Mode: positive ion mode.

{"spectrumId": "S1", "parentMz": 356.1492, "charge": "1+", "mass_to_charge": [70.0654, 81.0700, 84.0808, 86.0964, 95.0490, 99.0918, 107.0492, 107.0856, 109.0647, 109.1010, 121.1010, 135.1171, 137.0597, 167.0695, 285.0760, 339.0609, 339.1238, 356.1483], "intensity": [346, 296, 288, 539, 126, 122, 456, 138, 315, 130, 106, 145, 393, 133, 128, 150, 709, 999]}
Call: Ion formula probably C20H22NO5+. This scan alone may not settle the call. Confidence 0.71. Elutes at 3.4 min.
Peak formulas, by exact mass: 70.0654 C4H8N+; 81.0700 C6H9+; 84.0808 C5H10N+; 86.0964 C5H12N+; 95.0490 C6H7O+; 107.0492 C7H7O+; 107.0856 C8H11+; 109.0647 C7H9O+; 109.1010 C8H13+; 121.1010 C9H13+; 135.1171 C10H15+; 137.0597 C8H9O2+; 167.0695 C9H11O3+; 285.0760 C16H13O5+ (C4H9N lost); 339.1238 C20H19O5+ (NH3 lost); 356.1483 C20H22NO5+ precursor

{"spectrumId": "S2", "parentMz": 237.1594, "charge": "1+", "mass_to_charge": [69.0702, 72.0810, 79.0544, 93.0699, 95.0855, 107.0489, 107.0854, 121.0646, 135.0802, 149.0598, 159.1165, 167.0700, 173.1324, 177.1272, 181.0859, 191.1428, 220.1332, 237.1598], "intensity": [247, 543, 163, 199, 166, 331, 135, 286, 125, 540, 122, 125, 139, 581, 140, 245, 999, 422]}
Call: Ion formula probably C13H21N2O2+. Confidence 0.85. Elutes at 3.5 min.
Peak formulas, by exact mass: 69.0702 C5H9+; 72.0810 C4H10N+; 79.0544 C6H7+; 93.0699 C7H9+; 95.0855 C7H11+; 107.0489 C7H7O+; 107.0854 C8H11+; 121.0646 C8H9O+; 135.0802 C9H11O+; 149.0598 C9H9O2+ (C4H12N2 lost); 159.1165 C12H15+ (CH6N2O2 lost); 177.1272 C12H17O+ (CH4N2O lost); 220.1332 C13H18NO2+ (NH3 lost); 237.1598 C13H21N2O2+ precursor
Structure candidates for C13H20N2O2 [M+H]+, most likely first: N-(4-aminobutyl)-3-(4-hydroxyphenyl)propanimidic acid, NCCCCNC(=O)CCc1ccc(O)cc1 31%; NCCCCNC(=O)CCc1cccc(O)c1 (in silico) 9%; methyl 4-[(4-aminobutylamino)methyl]benzoate, COC(=O)c1ccc(CNCCCCN)cc1 7%; none of these 53%

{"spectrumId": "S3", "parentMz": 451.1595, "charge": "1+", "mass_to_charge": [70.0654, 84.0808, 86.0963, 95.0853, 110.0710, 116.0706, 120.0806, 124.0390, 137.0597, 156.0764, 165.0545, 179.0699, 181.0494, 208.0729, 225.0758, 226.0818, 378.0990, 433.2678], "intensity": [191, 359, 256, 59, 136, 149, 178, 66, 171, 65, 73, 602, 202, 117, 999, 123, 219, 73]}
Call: Fragments with one fitting formula: 156.0764 C6H10N3O2+, 124.0390 C6H6NO2+, 120.0806 C8H10N+, 116.0706 C5H10NO2+, 110.0710 C5H8N3+, 95.0853 C7H11+, 86.0963 C5H12N+, 84.0808 C5H10N+, 70.0654 C4H8N+. Possible markers: 120.0806 (phenylalanine immonium), 86.0963 (leucine or isoleucine immonium), 84.0808 (lysine or pipecolate immonium). Formula candidates: C23H23N4O6+ (score 0.09, explains 91%). Elutes at 3.6 min.

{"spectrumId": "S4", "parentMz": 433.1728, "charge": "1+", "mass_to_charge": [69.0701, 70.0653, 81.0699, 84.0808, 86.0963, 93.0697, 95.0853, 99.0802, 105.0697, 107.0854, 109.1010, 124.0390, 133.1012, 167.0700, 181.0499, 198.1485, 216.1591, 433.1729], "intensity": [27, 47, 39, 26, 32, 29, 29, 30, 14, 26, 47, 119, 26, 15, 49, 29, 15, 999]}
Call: [M+Na]+ of C23H26N2O5; best candidate, uncertain: COc1cc(C=CC(=O)NCCCCNC(=O)C=Cc2ccc(O)cc2)ccc1O. Likely class: Cinnamic acids and derivatives. Another ion of the same compound would help confirm this. Confidence 0.63. Elutes at 3.7 min.
Peak formulas, by exact mass: 69.0701 C5H9+; 70.0653 C4H8N+; 81.0699 C6H9+; 84.0808 C5H10N+; 86.0963 C5H12N+; 93.0697 C7H9+; 95.0853 C7H11+; 99.0802 C6H11O+; 105.0697 C8H9+; 107.0854 C8H11+; 109.1010 C8H13+; 124.0390 C6H6NO2+; 133.1012 C10H13+; 167.0700 C9H11O3+; 181.0499 C9H9O4+; 198.1485 C11H20NO2+; 433.1729 C23H26N2NaO5+ precursor

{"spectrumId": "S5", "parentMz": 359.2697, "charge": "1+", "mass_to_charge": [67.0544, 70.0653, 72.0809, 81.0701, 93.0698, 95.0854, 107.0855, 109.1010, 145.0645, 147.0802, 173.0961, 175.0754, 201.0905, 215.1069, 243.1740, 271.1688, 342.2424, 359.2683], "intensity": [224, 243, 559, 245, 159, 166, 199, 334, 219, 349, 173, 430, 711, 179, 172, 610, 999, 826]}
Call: Formula candidates: C22H35N2O2+ (score 0.85, explains 97%). Top candidate: [M+H]+ of C22H34N2O2. Assuming C22H35N2O2+: fragments: 342.2424 C22H32NO2+, 271.1688 C18H23O2+, 243.1740 C17H23O+, 215.1069 C14H15O2+, 201.0905 C13H13O2+, 175.0754 C11H11O2+, 173.0961 C12H13O+, 147.0802 C10H11O+, 145.0645 C10H9O+, 109.1010 C8H13+, 107.0855 C8H11+, 95.0854 C7H11+, 93.0698 C7H9+, 81.0701 C6H9+, 72.0809 C4H10N+, 70.0653 C4H8N+, 67.0544 C5H7+. Elutes at 3.8 min.

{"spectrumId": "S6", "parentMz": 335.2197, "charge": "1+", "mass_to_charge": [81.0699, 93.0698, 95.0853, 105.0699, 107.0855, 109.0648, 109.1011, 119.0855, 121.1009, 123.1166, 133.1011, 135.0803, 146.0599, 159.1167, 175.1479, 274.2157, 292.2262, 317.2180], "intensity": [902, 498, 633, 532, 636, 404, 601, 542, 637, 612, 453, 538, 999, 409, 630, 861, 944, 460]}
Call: Fragments with one fitting formula: 159.1167 C12H15+, 135.0803 C9H11O+, 133.1011 C10H13+, 123.1166 C9H15+, 121.1009 C9H13+, 119.0855 C9H11+, 109.1011 C8H13+, 109.0648 C7H9O+, 107.0855 C8H11+, 105.0699 C8H9+, 95.0853 C7H11+, 93.0698 C7H9+, 81.0699 C6H9+. Elutes at 3.8 min.

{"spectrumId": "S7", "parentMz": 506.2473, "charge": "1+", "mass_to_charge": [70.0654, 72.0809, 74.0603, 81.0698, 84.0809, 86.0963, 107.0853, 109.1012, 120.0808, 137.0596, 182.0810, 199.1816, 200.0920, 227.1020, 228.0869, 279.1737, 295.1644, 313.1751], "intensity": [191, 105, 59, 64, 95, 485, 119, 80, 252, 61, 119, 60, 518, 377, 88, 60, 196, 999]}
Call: Fragments with one fitting formula: 120.0808 C8H10N+, 109.1012 C8H13+, 107.0853 C8H11+, 86.0963 C5H12N+, 84.0809 C5H10N+, 81.0698 C6H9+, 74.0603 C3H8NO+, 72.0809 C4H10N+, 70.0654 C4H8N+. Possible markers: 120.0808 (phenylalanine immonium), 86.0963 (leucine or isoleucine immonium), 70.0654 (proline immonium). Elutes at 3.9 min.

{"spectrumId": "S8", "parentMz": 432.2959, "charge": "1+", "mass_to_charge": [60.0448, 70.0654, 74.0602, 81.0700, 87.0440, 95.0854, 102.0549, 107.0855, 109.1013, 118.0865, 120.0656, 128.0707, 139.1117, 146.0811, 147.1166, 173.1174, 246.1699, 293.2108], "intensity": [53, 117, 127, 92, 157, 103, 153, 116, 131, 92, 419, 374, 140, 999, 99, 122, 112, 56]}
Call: Formula candidates: C22H42NO7+ (score 0.61, explains 97%). Assuming C22H42NO7+: fragment formulas: 246.1699 C12H24NO4+, 173.1174 C9H17O3+, 147.1166 C11H15+, 146.0811 C6H12NO3+, 139.1117 C9H15O+, 128.0707 C6H10NO2+, 120.0656 C4H10NO3+, 118.0865 C5H12NO2+, 109.1013 C8H13+, 107.0855 C8H11+, 102.0549 C4H8NO2+, 95.0854 C7H11+, 87.0440 C4H7O2+, 81.0700 C6H9+, 74.0602 C3H8NO+, 70.0654 C4H8N+, 60.0448 C2H6NO+. Elutes at 3.9 min.

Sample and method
Source: Homo sapiens
Mass spectrometer: Q Exactive
Preparation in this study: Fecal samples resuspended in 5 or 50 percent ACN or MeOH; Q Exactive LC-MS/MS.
This injection: material: feces; extract: 50% acetonitrile
Study: Fecal characterization test dataset
Tags: feces
